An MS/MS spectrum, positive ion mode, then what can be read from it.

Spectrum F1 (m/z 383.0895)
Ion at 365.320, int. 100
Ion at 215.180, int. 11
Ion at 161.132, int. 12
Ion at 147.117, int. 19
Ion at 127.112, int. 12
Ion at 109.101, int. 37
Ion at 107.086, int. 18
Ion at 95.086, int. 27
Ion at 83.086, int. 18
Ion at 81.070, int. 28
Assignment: Fragments with one fitting formula: 161.132 C12H17+, 147.117 C11H15+, 127.112 C8H15O+, 109.101 C8H13+, 107.086 C8H11+, 95.086 C7H11+, 83.086 C6H11+, 81.070 C6H9+. tR 5.2 min.

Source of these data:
Sample origin: Homo sapiens
MS platform: Q Exactive
Preparation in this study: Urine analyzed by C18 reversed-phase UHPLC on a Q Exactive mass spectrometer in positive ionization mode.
Clinical group: healthy
Method: C18 RP-UHPLC positive mode, Q Exactive
Material: urine
Data set: SEED Grants - - Urine
